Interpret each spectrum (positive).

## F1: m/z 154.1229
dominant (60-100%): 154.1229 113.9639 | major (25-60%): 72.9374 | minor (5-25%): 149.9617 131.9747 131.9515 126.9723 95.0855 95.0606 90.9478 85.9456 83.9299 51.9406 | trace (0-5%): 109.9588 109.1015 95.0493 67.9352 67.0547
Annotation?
Reads as inorganic or metal-containing ion. Estimated probability 0.80. tR 2.0 min.

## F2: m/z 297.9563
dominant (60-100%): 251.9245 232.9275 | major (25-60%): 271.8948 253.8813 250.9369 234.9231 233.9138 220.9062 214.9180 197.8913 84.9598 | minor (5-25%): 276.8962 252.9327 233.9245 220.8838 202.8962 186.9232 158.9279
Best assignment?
Reads as inorganic or metal-containing ion. Estimated probability 0.80. tR 8.4 min.

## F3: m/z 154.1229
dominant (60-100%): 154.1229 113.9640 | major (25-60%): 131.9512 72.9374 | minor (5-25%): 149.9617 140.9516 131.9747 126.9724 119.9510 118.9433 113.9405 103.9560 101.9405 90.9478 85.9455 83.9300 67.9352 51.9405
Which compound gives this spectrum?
Reads as inorganic or metal-containing ion. Estimated probability 0.80. tR 9.0 min.

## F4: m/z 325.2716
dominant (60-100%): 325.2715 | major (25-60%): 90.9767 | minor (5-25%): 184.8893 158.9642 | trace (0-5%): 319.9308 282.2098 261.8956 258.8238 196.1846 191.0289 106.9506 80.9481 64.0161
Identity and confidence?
Tentative composition C18H38NaO3+. Another ion of the same compound would help confirm this. tR 6.7 min.

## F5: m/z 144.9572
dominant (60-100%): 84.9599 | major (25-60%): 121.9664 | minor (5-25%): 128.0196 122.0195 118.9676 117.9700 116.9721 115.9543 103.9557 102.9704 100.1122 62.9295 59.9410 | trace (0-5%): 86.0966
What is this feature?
Reads as inorganic or metal-containing ion. Estimated probability 0.80. tR 0.2 min.

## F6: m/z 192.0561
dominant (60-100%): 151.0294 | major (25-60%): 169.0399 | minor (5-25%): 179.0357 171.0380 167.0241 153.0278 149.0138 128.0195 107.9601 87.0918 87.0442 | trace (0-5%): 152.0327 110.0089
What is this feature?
Not annotated. tR 0.1 min.

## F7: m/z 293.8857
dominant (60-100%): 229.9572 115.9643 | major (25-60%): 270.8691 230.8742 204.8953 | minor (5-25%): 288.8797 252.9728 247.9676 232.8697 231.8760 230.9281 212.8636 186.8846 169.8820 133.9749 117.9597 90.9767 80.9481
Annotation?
Reads as inorganic or metal-containing ion. Estimated probability 0.80. tR 8.4 min.

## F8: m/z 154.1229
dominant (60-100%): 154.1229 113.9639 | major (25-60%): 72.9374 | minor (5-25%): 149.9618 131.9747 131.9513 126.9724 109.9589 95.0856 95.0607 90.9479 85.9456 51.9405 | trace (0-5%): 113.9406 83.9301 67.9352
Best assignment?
Reads as inorganic or metal-containing ion. Estimated probability 0.80. tR 1.2 min.

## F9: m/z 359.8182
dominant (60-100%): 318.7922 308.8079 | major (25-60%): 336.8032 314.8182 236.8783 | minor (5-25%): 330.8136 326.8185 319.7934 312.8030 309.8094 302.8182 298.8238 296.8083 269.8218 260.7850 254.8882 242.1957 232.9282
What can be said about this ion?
Reads as inorganic or metal-containing ion. Estimated probability 0.80. tR 8.5 min.

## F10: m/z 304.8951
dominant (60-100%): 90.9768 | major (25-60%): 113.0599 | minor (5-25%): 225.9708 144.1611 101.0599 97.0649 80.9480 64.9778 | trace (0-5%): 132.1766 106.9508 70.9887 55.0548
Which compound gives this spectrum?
Reads as inorganic or metal-containing ion. Estimated probability 0.80. tR 3.6 min.

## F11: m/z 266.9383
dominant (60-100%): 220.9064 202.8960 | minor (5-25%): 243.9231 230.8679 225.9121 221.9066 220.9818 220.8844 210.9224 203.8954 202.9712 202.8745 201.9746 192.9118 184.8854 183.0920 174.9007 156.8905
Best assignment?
Reads as inorganic or metal-containing ion. Estimated probability 0.80. tR 8.4 min.

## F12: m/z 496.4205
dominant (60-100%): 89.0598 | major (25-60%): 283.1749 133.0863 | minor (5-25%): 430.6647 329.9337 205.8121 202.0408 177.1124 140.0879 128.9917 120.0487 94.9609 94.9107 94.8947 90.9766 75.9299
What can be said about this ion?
C26H58NO7+; most likely C26H54O7 as [M+NH4]+. No structure assigned. Estimated probability 0.88. tR 6.9 min.
Possible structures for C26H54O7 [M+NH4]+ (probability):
- 3,6,9,12,15,18-Hexaoxadotriacontan-1-ol, CCCCCCCCCCCCCCOCCOCCOCCOCCOCCOCCO (0.30)
- CCCCCCCCCCCCC(C)OCCOCCOCCOCCOCCOCCO (in silico) (0.07)
- something else (0.63)

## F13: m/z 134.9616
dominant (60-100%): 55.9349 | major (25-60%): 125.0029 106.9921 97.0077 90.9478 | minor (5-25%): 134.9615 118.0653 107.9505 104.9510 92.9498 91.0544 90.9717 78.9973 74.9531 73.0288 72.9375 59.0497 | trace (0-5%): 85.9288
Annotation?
Probably not a sample metabolite as such: iron adduct ion, FeCH5NO3+. Estimated probability 0.97. tR 9.1 min.

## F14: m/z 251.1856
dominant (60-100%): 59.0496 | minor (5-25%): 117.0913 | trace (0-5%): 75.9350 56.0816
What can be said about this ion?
Main product ions: 117.0913 C6H13O2+, 59.0496 C3H7O+. Likely Tetrapropylene glycol, CC(O)COC(C)COC(C)COC(C)CO (C12H26O5, [M+H]+). Class: Organooxygen compounds. Estimated probability 0.71. tR 2.7 min.
Possible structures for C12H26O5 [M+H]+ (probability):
- Tetrapropylene glycol, CC(O)COC(C)COC(C)COC(C)CO (0.71)
- something else (0.29)

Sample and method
MS platform: Q Exactive
Sample metadata: blank or medium control
Study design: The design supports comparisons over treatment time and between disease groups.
Data set: Untargeted Metabolomics Samples UCSD
Repository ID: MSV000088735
